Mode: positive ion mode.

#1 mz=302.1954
- over 20%: 302.195 [C15H28NO5+ (precursor)]	123.117 [C9H15+]	102.091 [C5H12NO+]
- 5 to 20%: 81.070 [C6H9+]	62.060 [C2H8NO+]
- up to 5%: 103.095
What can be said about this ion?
Tentatively CC1(C)CC(OC(=O)CCC(=O)O)CC(C)(C)N1CCO (C15H27NO5, [M+H]+). RT = 53 s.
Structure candidates for C15H27NO5 [M+H]+, most likely first: CC1(C)CC(OC(=O)CCC(=O)O)CC(C)(C)N1CCO, p=0.65; CC1(C)CC(O)CC(C)(C)N1CCOC(=O)CCC(=O)O, p=0.05; CCON1C(C)(C)CC(OC(=O)CCC(=O)O)CC1(C)C, p=0.04; CC(O)N1C(C)(C)CC(OC(=O)CCC(=O)O)CC1(C)C, p=0.03; not listed, p=0.23

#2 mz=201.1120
- over 20%: 184.133	183.101 [C10H15O3+ (H2O lost)]	165.092 [C10H13O2+ (2 H2O lost)]	158.961	155.070 [C8H11O3+ (C2H6O lost)]	146.961	135.946	128.951	109.065 [C7H9O+ (C3H8O3 lost)]	99.044 [C5H7O2+]	95.086 [C7H11+]	95.049 [C6H7O+]	86.060	71.049 [C4H7O+]
What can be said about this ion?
Ion formula probably C10H17O4+. RT = 54 s

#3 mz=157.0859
- over 20%: 125.003	97.065 [C6H9O+ (C2H4O2 lost)]
- 5 to 20%: 157.086 [C8H13O3+ (precursor)]	139.075 [C8H11O2+ (H2O lost)]	111.080 [C7H11O+ (CH2O2 lost)]	106.992	98.068	97.008	55.018 [C3H3O+]
- up to 5%: 87.044 [C4H7O2+ (C4H6O lost)]
Which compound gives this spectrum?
Likely formula C8H12O3 ([M+H]+, ion C8H13O3+). RT = 54 s.
Structure candidates for C8H12O3 [M+H]+, most likely first: 6-(2-oxopropyl)oxan-2-one, CC(=O)CC1CCCC(=O)O1, p=0.14; 5-butanoyloxolan-2-one, CCCC(=O)C1CCC(=O)O1, p=0.08; 3-(3-oxobutyl)oxolan-2-one, CC(=O)CCC1CCOC1=O, p=0.04; not listed, p=0.74

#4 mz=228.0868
- over 20%: 228.087 [C10H14NO5+ (precursor)]	169.086 [C9H13O3+ (CHNO2 lost)]	167.070 [C9H11O3+ (CH3NO2 lost)]	149.060 [C9H9O2+ (CH5NO3 lost)]	128.034 [C5H6NO3+]	126.055 [C6H8NO2+]	116.071 [C5H10NO2+]	86.096
- 5 to 20%: 209.078	205.015	187.005	163.940	151.076 [C9H11O2+ (CH3NO3 lost)]	99.044 [C5H7O2+]
What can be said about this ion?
Ion formula probably C10H14NO5+. This spectrum alone may not be enough to confirm it. RT = 55 s

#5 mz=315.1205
- over 20%: 149.060 [C9H9O2+ (piece *CCOC(=O)c1ccccc1)]
- 5 to 20%: 150.063	105.034 [C7H5O+ benzoyl]
Identity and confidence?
Likely Diethylene glycol dibenzoate, O=C(OCCOCCOC(=O)c1ccccc1)c1ccccc1 (C18H18O5, [M+H]+). RT = 55 s.
Structure candidates for C18H18O5 [M+H]+, most likely first: Diethylene glycol dibenzoate, O=C(OCCOCCOC(=O)c1ccccc1)c1ccccc1, p=0.84; not listed, p=0.16

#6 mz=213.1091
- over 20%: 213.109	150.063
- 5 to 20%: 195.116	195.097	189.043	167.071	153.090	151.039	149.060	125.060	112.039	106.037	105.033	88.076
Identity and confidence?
Ion formula probably C9H18NaO4+. This spectrum alone may not be enough to confirm it. RT = 55 s

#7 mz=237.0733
- over 20%: 237.073 [C10H14NaO5+ (precursor)]	155.107
- 5 to 20%: 213.922	139.075 [C8H11O2+ (C2H3NaO3 lost)]	105.034 [C7H5O+]	97.065 [C6H9O+]	87.044 [C4H7O2+]
- up to 5%: 185.081 [C9H13O4+ (CHNaO lost)]	177.053	175.097	163.075 [C10H11O2+ (H3NaO3 lost)]	109.102 [C8H13+]	95.085 [C7H11+]	55.935
Best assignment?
Likely formula C10H14O5 ([M+Na]+, ion C10H14NaO5+). A better scan would help confirm this. RT = 56 s

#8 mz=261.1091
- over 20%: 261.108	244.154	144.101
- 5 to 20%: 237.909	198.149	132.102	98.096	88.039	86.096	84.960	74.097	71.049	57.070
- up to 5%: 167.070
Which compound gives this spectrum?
Fragments with one fitting formula: 98.096 C6H12N+, 88.039 C3H6NO2+, 86.096 C5H12N+, 74.097 C4H12N+, 71.049 C4H7O+, 57.070 C4H9+. Often a marker: 86.096 (leucine or isoleucine immonium); isomers are possible. RT = 56 s

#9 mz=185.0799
- over 20%: 125.060 [C7H9O2+ (C2H4O2 lost)]	84.960
- 5 to 20%: 185.079 [C9H13O4+ (precursor)]	167.070 [C9H11O3+ (H2O lost)]	149.060 [C9H9O2+ (2 H2O lost)]	143.997	143.034 [C6H7O4+ (C3H6 lost)]	139.075 [C8H11O2+ (CH2O2 lost)]	126.063	121.065 [C8H9O+ (CH2O2 + H2O lost)]	117.980	111.080 [C7H11O+ (C2H2O3 lost)]	97.065 [C6H9O+ (C3H4O3 lost)]	85.065 [C5H9O+]
Annotation?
Likely formula C9H12O4 ([M+H]+, ion C9H13O4+). RT = 57 s

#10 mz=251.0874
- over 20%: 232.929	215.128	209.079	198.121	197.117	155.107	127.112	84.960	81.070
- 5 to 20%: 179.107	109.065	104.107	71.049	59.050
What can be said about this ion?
Fragments with one fitting formula: 81.070 C6H9+, 71.049 C4H7O+, 59.050 C3H7O+. RT = 57 s

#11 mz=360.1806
- over 20%: 163.075 [C10H11O2+]	149.060 [C9H9O2+]	105.034 [C7H5O+]
- 5 to 20%: 260.111	164.079
- up to 5%: 203.055
Identity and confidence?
Likely formula C20H22O5 ([M+NH4]+, ion C20H26NO5+). RT = 57 s.
Structure candidates for C20H22O5 [M+NH4]+, most likely first: Di(propylene glycol) dibenzoate, CC(COCC(C)OC(=O)c1ccccc1)OC(=O)c1ccccc1, p=0.17; 2-(2-benzoyloxypropoxy)propyl benzoate, CC(COC(=O)c1ccccc1)OCC(C)OC(=O)c1ccccc1, p=0.12; 3-(3-benzoyloxypropoxy)propyl benzoate, O=C(OCCCOCCCOC(=O)c1ccccc1)c1ccccc1, p=0.09; 2-(1-benzoyloxypropan-2-yloxy)propyl benzoate, CC(COC(=O)c1ccccc1)OC(C)COC(=O)c1ccccc1, p=0.06; 1-(1-benzoyloxypropoxy)propyl benzoate, CCC(OC(=O)c1ccccc1)OC(CC)OC(=O)c1ccccc1, p=0.04; not listed, p=0.52

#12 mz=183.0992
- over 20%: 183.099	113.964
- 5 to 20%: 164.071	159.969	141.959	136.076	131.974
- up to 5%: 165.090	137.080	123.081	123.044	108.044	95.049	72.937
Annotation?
The ion is C6H11N6O+. A better scan would help confirm this. RT = 58 s

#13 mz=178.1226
- over 20%: 178.123 [C11H16NO+ (precursor)]	119.049 [C8H7O+ (C3H9N lost)]
- 5 to 20%: 146.961	135.945	128.951	105.033 [C7H5O+ (C4H11N lost)]	91.054 [C7H7+ (C4H9NO lost)]	73.029	58.066 [C3H8N+]
- up to 5%: 153.956	149.012	147.044	120.052	55.935
Which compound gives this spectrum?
Likely formula C11H16NO ([M]+, ion C11H16NO+). RT = 59 s.
Structure candidates for C11H16NO [M]+, most likely first: trimethyl(phenacyl)azanium, C[N+](C)(C)CC(=O)c1ccccc1, p=0.51; not listed, p=0.49

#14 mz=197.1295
- over 20%: 197.129 [C10H17N2O2+ (precursor)]	179.118 [C10H15N2O+ (H2O lost)]
- 5 to 20%: 180.122	179.069	174.985	151.123 [C9H15N2+ (CH2O2 lost)]	151.075 [C9H11O2+ (CH6N2 lost)]	151.039	137.060 [C8H9O2+ (C2H8N2 lost)]	109.065 [C7H9O+ (C3H8N2O lost)]	93.070 [C7H9+]	73.029 [C3H5O2+]
- up to 5%: 105.034 [C7H5O+ (C3H12N2O lost)]	95.049 [C6H7O+]
What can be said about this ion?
Likely formula C10H16N2O2 ([M+H]+, ion C10H17N2O2+). RT = 59 s

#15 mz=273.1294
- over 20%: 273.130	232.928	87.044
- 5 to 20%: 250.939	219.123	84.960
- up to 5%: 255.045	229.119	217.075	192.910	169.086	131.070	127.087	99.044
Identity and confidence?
Ion formula probably C11H22NaO6+. RT = 59 s

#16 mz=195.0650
- over 20%: 195.064 [C10H11O4+ (precursor)]	165.055 [C9H9O3+ (CH2O lost)]	153.055 [C8H9O3+ (C2H2O lost)]	151.039 [C8H7O3+ (C2H4O lost)]	149.060 [C9H9O2+ (CH2O2 lost)]	135.044 [C8H7O2+ (C2H4O2 lost)]	133.086	133.028 [C8H5O2+ (C2H6O2 lost)]	113.964	107.049 [C7H7O+ (C3H4O3 lost)]	89.060
- 5 to 20%: 177.054 [C10H9O3+ (H2O lost)]	125.059 [C7H9O2+ (C3H2O2 lost)]	93.070 [C7H9+]
Best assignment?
The ion is C10H11O4+. RT = 59 s

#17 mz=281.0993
- over 20%: 281.100 [C12H18NaO6+ (precursor)]
- 5 to 20%: 123.045 [C7H7O2+]	87.045 [C4H7O2+]
- up to 5%: 269.051	263.054	245.300	219.929	166.987	165.090 [C10H13O2+]	153.019 [C7H5O4+]	150.028	99.045 [C5H7O2+]	86.061	73.093
What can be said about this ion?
Ion formula probably C12H18NaO6+. A better scan would help confirm this. RT = 60 s

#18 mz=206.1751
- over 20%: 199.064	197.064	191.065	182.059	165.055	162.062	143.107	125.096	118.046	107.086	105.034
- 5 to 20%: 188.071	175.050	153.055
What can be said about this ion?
Likely formula C10H20O3 ([M+NH4]+, ion C10H24NO3+). Some main peaks are unassigned, so the spectrum may be mixed. RT = 60 s

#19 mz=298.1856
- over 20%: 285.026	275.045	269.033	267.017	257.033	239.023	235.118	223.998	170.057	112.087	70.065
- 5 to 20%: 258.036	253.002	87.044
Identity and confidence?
Ion formula probably C12H28NO7+. Some main peaks are unassigned, so the spectrum may be mixed. RT = 60 s

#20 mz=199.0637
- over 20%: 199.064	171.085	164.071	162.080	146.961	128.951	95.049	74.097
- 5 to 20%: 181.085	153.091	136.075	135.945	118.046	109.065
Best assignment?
No confident match or formula. RT = 61 s

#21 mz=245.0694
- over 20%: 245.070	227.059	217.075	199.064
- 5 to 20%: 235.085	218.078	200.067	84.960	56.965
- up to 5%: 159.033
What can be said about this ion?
Reads as metal adduct ion. RT = 61 s

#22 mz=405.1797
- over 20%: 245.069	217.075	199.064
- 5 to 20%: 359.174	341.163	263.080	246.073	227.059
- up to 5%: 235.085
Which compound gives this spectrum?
Tentative formulas, best first: C16H29N4O6S+ (96% of fragment height). RT = 61 s

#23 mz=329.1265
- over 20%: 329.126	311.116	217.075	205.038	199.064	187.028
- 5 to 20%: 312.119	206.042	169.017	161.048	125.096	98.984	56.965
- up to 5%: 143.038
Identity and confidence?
Mass differences fit H2O to 311.116. Tentative formulas, best first: C15H22ClN2O4+ (82% of fragment height). RT = 63 s

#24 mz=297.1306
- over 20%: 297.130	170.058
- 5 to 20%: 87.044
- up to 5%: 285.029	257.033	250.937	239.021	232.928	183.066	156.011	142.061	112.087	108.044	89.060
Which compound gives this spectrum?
Fragments with one fitting formula: 89.060 C4H9O2+, 87.044 C4H7O2+. RT = 63 s

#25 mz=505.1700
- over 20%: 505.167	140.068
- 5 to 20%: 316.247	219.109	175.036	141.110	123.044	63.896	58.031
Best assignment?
Ion formula probably C23H30NaO11+. A better scan would help confirm this. RT = 64 s

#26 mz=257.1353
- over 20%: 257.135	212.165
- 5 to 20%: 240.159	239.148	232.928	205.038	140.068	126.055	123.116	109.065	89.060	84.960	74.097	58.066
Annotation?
Fragments with one fitting formula: 89.060 C4H9O2+, 58.066 C3H8N+. Often a marker: 89.060 (polyethylene glycol unit); isomers are possible. RT = 64 s

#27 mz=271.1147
- over 20%: 271.115 [C11H20NaO6+ (precursor)]
- 5 to 20%: 87.044 [C4H7O2+]
- up to 5%: 253.154	248.899	247.048	229.038	219.123 [C10H19O5+ (CHNaO lost)]	207.113	205.038	192.911	187.027	141.089 [C6H14NaO2+]	131.070 [C6H11O3+]	84.960
What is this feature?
Likely formula C11H20O6 ([M+Na]+, ion C11H20NaO6+). A better scan would help confirm this. RT = 65 s

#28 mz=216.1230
- over 20%: 181.086 [C10H13O3+ (H2O + NH3 lost)]	173.081 [C8H13O4+ (C2H5N lost)]	157.026	155.070 [C8H11O3+ (C2H7NO lost)]	153.091 [C9H13O2+ (CH5NO2 lost)]	151.075 [C9H11O2+ (CH7NO2 lost)]	123.080 [C8H11O+ (C2H7NO3 lost)]	111.044 [C6H7O2+]	109.065 [C7H9O+]	105.070 [C8H9+]	95.086 [C7H11+]	95.049 [C6H7O+]	84.960	81.070 [C6H9+]
Identity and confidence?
Likely formula C10H14O4 ([M+NH4]+, ion C10H18NO4+). RT = 65 s

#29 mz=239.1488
- over 20%: 163.075	133.086 [C6H13O3+]	105.034 [C7H5O+]	89.060 [C4H9O2+]
- 5 to 20%: 239.149 [C10H23O6+ (precursor)]	59.050 [C3H7O+]
- up to 5%: 195.123 [C8H19O5+ (C2H4O lost)]	90.063
What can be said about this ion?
Likely pentaethylene glycol, OCCOCCOCCOCCOCCO or a close isomer (C10H22O6, [M+H]+). RT = 65 s.
Structure candidates for C10H22O6 [M+H]+, most likely first: pentaethylene glycol, OCCOCCOCCOCCOCCO, p=0.45; not listed, p=0.55

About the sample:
Organism or sample type: Homo sapiens
Instrument: Q Exactive
Sample: method: C18 reverse phase, positive ESI, Q Exactive; extract: ethanol-water (9:1); material: arm skin swab; time: day 3
Repository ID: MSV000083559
